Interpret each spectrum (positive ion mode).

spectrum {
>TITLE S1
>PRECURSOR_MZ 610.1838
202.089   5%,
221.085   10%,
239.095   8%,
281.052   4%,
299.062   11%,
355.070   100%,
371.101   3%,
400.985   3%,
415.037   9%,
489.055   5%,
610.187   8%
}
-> Reads as siloxane background ion. Confidence 0.95. Retention 241 s. CE 23.

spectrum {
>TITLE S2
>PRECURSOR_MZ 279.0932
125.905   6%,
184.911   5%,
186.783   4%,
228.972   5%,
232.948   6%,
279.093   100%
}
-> Ion formula probably C18H16OP+. A better scan would help confirm this. Retention 246 s. CE 23.

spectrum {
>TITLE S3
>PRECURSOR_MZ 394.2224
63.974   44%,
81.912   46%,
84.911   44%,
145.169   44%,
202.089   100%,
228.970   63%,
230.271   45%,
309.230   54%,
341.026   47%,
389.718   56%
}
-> Ion formula probably C21H32NO6+. This ion alone may not settle the call. Much of the strong signal is not assigned to this ion. Retention 237 s. CE 23.

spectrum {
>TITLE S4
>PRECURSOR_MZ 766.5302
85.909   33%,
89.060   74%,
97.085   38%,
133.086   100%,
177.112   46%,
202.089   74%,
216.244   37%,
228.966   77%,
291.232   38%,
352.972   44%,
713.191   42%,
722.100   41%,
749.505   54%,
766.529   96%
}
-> Ion formula probably C39H76NO13+. Retention 237 s. CE 23.

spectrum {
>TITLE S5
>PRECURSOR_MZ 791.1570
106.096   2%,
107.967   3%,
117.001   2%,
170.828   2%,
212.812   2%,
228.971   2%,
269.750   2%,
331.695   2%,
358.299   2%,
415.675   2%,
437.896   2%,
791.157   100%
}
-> Ion formula probably C40H32NaO16+. This ion alone may not settle the call. Retention 245 s. CE 23.

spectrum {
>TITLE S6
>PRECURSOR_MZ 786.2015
193.050   24% = C10H9O4+,
202.089   5%,
371.163   3%,
769.175   100% = C40H33O16+ (loss of NH3),
770.183   4%
}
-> [M+NH4]+ of C40H32O16, probably O=C1OCCOC(=O)c2ccc(cc2)C(=O)OCCOC(=O)c2ccc(cc2)C(=O)OCCOC(=O)c2ccc(cc2)C(=O)OCCOC(=O)c2ccc1cc2. Confidence 0.72. Retention 239 s. CE 23.
Possible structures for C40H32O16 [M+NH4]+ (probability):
O=C1OCCOC(=O)c2ccc(cc2)C(=O)OCCOC(=O)c2ccc(cc2)C(=O)OCCOC(=O)c2ccc(cc2)C(=O)OCCOC(=O)c2ccc1cc2: 0.72
not listed: 0.28

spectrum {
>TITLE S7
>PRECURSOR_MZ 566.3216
77.966   6%,
84.120   5%,
86.097   10% = C5H12N+,
122.987   6%,
146.982   7% = C2H5NaO4P+,
177.075   5%,
184.073   8%,
206.780   6%,
247.983   6%,
280.184   7%,
281.043   6%,
325.791   7%,
383.257   9% = C25H35O3+,
456.711   7%,
468.955   6%,
470.041   6%,
507.248   100% = C25H41NaO7P+ (loss of C3H9N),
514.815   7%,
566.322   73% = precursor
}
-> Tentatively the lipid LPC 20:4 (C28H50NO7P, [M+Na]+). Confidence 0.51. Retention 248 s. CE 23.

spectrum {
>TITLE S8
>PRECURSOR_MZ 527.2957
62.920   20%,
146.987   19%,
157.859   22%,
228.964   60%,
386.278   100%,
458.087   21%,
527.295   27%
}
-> Ion formula probably C27H45NO7P+. The selected precursor is its M+1 isotope peak. Retention 238 s. CE 23.

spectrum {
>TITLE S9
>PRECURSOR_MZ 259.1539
76.919   3%,
129.018   100% = C5H5O4+,
185.081   39% = C9H13O4+ (loss of C4H10O),
228.969   5%
}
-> Ion formula probably C13H23O5+. Confidence 0.73. Retention 242 s. CE 23.

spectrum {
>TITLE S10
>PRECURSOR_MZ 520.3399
67.949   6%,
72.063   7%,
121.005   6% = C3H6O3P+,
128.832   7%,
184.073   100% = C5H15NO4P+,
202.078   51%,
253.164   7%,
253.184   7%,
484.545   8%,
498.075   7%,
520.338   10% = precursor
}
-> Tentatively the lipid LPC 18:2 (C26H50NO7P, [M+H]+). Confidence 0.63. Retention 249 s. CE 23.

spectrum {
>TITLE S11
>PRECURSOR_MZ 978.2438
174.213   4%,
176.864   4%,
193.050   16% = C10H9O4+,
228.970   4%,
330.402   4%,
385.091   26% = C20H17O8+,
410.224   4%,
416.746   3%,
569.224   4%,
631.657   4%,
654.964   3%,
915.282   5%,
961.218   100% = C50H41O20+ (loss of NH3),
962.217   6%
}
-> [M+NH4]+ of C50H40O20, probably O=C1OCCOC(=O)c2ccc(cc2)C(=O)OCCOC(=O)c2ccc(cc2)C(=O)OCCOC(=O)c2ccc(cc2)C(=O)OCCOC(=O)c2ccc(cc2)C(=O)OCCOC(=O)c2ccc1cc2. Confidence 0.79. Retention 247 s. CE 23.
Possible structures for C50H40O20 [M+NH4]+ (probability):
O=C1OCCOC(=O)c2ccc(cc2)C(=O)OCCOC(=O)c2ccc(cc2)C(=O)OCCOC(=O)c2ccc(cc2)C(=O)OCCOC(=O)c2ccc(cc2)C(=O)OCCOC(=O)c2ccc1cc2: 0.79
not listed: 0.21

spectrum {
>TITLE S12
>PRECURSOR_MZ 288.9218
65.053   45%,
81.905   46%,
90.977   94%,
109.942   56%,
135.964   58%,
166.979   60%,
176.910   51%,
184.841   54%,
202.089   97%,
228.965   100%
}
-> Reads as inorganic or metal-containing ion. Confidence 0.65. Retention 240 s. CE 23.

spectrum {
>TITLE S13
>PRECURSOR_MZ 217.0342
61.028   25% = C2H5O2+,
96.022   5%,
109.850   5%,
112.877   5%,
129.018   100% = C5H5O4+ (loss of C3H4O3),
139.003   6%,
155.070   5%,
157.013   7% = C6H5O5+ (loss of C2H4O2),
190.193   4%,
202.089   10%
}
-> C8H9O7+; most likely C8H8O7 as [M+H]+. No structure assigned. Confidence 0.87. Retention 244 s. CE 23.
Possible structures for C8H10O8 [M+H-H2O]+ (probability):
Citric acid acetate, CC(=O)OC(CC(=O)O)(CC(=O)O)C(=O)O: 0.10
Acetyl citrate, CC(=O)OC(=O)CC(O)(CC(=O)O)C(=O)O: 0.09
3-acetyloxycarbonyl-3-hydroxypentanedioic acid, CC(=O)OC(=O)C(O)(CC(=O)O)CC(=O)O: 0.04
not listed: 0.77

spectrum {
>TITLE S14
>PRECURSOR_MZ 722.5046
80.948   22%,
83.100   18%,
87.044   29% = C4H7O2+,
89.060   59% = C4H9O2+,
116.898   16%,
132.055   17%,
133.086   100% = C6H13O3+,
177.113   49% = C8H17O4+,
265.872   16%,
291.232   57% = C19H31O2+,
357.942   20%,
705.479   46% = C37H69O12+ (loss of NH3),
722.504   61% = precursor
}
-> Ion formula probably C37H72NO12+. Confidence 0.51. Retention 242 s. CE 23.
Possible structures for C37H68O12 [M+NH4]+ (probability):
CCCCCCCCCc1ccc(OCCOCCOCCOCCOCCOCCOCCOCCOCCOCCOCCO)cc1: 0.16
not listed: 0.84

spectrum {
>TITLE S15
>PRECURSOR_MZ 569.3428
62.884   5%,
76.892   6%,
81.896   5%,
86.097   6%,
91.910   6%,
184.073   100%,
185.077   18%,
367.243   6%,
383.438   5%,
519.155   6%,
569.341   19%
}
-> Likely the lipid LPC 22:6 (C30H50NO7P, [M+H]+). The selected precursor is its M+1 isotope peak. Confidence 0.79. Retention 246 s. CE 23.

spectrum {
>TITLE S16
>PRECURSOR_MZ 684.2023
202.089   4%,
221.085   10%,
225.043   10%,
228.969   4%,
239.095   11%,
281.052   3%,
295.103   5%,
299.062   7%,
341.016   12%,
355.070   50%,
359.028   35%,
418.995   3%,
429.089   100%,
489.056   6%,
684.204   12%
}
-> Reads as siloxane background ion. Confidence 0.95. Retention 241 s. CE 23.

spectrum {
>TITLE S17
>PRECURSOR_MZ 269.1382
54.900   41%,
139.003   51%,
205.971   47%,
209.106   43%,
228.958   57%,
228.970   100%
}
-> Composition C14H21O5+; not identified further. A better scan would help confirm this. Retention 247 s. CE 23.

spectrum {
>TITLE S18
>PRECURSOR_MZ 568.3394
184.073   100% = C5H15NO4P+,
195.848   3%,
471.368   3%,
501.122   4%,
568.337   10% = precursor
}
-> Tentatively the lipid LPC 22:6 (C30H50NO7P, [M+H]+). Confidence 0.57. Retention 236 s. CE 23.

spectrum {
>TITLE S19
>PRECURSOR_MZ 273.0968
61.029   19% = C2H5O2+,
113.971   16%,
117.947   17%,
129.018   100% = C5H5O4+,
142.041   19% = C10H6O+•,
153.177   20%,
157.013   20% = C6H5O5+,
267.124   21%
}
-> Ion formula probably C12H17O7+. Confidence 0.68. Retention 242 s. CE 23.

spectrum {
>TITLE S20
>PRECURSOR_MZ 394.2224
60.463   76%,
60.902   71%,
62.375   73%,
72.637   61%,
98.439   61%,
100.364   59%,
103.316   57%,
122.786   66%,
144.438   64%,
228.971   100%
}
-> Ion formula probably C21H32NO6+. This ion alone may not settle the call. Much of the strong signal is not assigned to this ion. Retention 248 s. CE 23.

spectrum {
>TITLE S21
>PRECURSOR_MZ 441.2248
51.014   2%,
93.879   2%,
102.919   2%,
148.048   2%,
202.078   15% = C16H10+•,
228.966   4%,
441.224   100% = precursor
}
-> Ion formula probably C24H34NaO6+. This ion alone may not settle the call. Confidence 0.69. Retention 251 s. CE 23.

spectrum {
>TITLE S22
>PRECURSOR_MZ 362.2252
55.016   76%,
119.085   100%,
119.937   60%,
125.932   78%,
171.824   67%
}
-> Ion formula probably C18H33O7+. The selected precursor is its M+1 isotope peak. Retention 242 s. CE 23.

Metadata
Sample origin: Homo sapiens
Mass spectrometer: Thermo Orbitrap Exploris 240
Treatment: HCMV infection (TB40/E-GFP)
Strain: HFF-hTERT fibroblasts
Material: cultured fibroblast cells
Time: 24 hours post infection
This injection: chromatography: Reversed phase; Phenomenex Kinetex C18 (100 x 2.1mm,2.6um)
Study: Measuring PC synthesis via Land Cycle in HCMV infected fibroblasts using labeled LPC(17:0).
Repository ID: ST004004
